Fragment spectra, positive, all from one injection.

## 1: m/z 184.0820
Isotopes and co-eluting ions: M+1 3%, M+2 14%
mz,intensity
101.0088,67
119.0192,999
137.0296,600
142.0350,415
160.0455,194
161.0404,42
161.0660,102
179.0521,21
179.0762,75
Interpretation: Probably not a sample metabolite as such: magnesium adduct ion, MgC7H14NO3+. Observed at 2.9 min.

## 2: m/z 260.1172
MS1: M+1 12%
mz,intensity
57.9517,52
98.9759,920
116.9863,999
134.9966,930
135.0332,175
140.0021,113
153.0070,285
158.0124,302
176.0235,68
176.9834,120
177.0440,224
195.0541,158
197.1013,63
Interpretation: Probably not a sample metabolite as such: calcium adduct ion, CaC10H22NO4+. Observed at 3.0 min.

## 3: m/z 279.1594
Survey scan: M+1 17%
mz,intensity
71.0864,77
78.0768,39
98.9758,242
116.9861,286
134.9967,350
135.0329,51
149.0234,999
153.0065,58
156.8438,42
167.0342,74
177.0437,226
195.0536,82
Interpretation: Tentatively MEHP, CCCCC(CC)COC(=O)c1ccccc1C(=O)O (C16H22O4, [M+H]+). Some main peaks are unassigned, so the spectrum may be mixed. Observed at 3.0 min.

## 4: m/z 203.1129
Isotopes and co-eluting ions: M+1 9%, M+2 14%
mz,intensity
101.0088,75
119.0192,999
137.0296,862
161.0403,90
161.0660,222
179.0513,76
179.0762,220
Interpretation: Probably not a sample metabolite as such: magnesium adduct ion, MgC8H19O4+. Observed at 2.9 min.

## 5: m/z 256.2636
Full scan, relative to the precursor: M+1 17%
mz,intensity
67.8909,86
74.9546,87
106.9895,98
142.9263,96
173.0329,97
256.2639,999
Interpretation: Best ion formula, uncertain: C16H34NO+. Observed at 2.9 min.

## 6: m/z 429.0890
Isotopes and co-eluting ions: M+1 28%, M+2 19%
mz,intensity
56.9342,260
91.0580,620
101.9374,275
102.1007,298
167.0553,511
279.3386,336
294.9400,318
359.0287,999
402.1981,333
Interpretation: Likely siloxane background ion. This scan alone may not settle the call. Observed at 3.0 min.

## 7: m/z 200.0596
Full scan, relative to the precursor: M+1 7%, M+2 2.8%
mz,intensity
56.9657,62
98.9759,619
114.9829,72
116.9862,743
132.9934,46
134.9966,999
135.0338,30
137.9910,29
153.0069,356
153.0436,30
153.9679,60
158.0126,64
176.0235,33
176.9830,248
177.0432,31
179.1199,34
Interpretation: Probably not a sample metabolite as such: calcium adduct ion, CaC8H13N2Na+. Observed at 2.9 min.

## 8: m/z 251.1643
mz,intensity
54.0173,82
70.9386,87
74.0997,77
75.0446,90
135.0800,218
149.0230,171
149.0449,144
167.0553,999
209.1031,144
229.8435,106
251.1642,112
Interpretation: Best ion formula, uncertain: C15H23O3+. This spectrum alone may not be enough to confirm it. Some main peaks are unassigned, so the spectrum may be mixed. The spectrum may be mixed. Observed at 3.0 min.

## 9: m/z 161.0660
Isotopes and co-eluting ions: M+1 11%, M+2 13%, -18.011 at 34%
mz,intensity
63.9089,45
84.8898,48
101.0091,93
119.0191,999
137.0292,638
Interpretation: Probably not a sample metabolite as such: magnesium adduct ion, MgC5H13O4+. This scan alone may not settle the call. Observed at 2.9 min.

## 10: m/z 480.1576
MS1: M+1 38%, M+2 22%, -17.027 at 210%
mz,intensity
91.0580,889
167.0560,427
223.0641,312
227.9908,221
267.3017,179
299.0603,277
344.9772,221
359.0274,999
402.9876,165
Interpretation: Likely siloxane background ion. Observed at 2.9 min.

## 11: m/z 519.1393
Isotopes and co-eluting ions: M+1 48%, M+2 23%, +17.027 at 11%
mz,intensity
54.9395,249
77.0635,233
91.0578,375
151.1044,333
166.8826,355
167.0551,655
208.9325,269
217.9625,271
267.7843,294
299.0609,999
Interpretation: Likely siloxane background ion. This scan alone may not settle the call. Observed at 2.9 min.

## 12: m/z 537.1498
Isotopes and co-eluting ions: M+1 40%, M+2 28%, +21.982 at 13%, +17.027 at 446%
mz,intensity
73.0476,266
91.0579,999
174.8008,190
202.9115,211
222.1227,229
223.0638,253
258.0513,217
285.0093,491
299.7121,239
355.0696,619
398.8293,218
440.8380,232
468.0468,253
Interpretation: Likely siloxane background ion. This scan alone may not settle the call. Observed at 3.0 min.

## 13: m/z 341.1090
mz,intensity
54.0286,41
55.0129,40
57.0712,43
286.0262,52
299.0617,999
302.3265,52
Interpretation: Likely siloxane background ion. This scan alone may not settle the call. Observed at 2.9 min.

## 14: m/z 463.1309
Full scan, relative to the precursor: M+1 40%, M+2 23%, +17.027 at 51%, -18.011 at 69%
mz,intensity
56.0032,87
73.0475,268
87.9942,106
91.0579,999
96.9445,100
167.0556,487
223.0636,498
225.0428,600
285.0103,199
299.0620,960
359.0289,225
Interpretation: Best ion formula, uncertain: C23H22F3N2O3S+. Observed at 3.0 min.
Annotated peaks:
- 359.0289: C17H9F2N2O3S+
- 91.0579: C4H11S+

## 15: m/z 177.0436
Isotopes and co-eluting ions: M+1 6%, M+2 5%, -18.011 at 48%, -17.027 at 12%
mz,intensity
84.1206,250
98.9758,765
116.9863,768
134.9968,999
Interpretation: Probably not a sample metabolite as such: calcium adduct ion, CaC5H13O4+. Observed at 3.0 min.

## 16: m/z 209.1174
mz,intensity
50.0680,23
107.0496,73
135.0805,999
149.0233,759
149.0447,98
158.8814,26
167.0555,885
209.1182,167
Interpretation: Composition C12H17O3+; not identified further. Possibly formed in the source. Some main peaks are unassigned, so the spectrum may be mixed. The spectrum may be mixed. Observed at 2.9 min.

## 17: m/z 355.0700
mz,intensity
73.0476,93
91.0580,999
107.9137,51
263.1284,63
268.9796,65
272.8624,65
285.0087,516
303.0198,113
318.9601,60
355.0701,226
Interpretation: Likely siloxane background ion. Observed at 2.9 min.

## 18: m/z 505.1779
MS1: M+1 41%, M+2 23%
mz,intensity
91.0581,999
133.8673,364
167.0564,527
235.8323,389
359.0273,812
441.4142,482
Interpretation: Likely siloxane background ion. Observed at 2.9 min.

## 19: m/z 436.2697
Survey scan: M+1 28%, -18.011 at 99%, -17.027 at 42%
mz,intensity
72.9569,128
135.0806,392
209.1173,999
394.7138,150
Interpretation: Likely CC(C)OCC(O)COc1ccc(C(C)(C)c2ccc(OCC(O)CO)cc2)cc1 (C24H34O6, [M+NH4]+). Class: Benzene and substituted derivatives. This scan alone may not settle the call. Observed at 2.9 min.
Structure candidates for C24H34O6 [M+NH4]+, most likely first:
- CC(C)OCC(O)COc1ccc(C(C)(C)c2ccc(OCC(O)CO)cc2)cc1 (73%)
- other (27%)
Annotated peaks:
- 209.1173: C12H17O3+
- 135.0806: C9H11O+

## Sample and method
Source: Homo sapiens
MS platform: Thermo Scientific Q Exactive Orbitrap
Study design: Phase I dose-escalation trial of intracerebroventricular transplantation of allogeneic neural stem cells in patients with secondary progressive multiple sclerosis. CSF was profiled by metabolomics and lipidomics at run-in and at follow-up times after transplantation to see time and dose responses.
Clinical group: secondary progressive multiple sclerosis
Material: cerebrospinal fluid
Treatment: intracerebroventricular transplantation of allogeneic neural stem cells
Method: lipidomics positive mode
Time: 12 months after transplantation
Data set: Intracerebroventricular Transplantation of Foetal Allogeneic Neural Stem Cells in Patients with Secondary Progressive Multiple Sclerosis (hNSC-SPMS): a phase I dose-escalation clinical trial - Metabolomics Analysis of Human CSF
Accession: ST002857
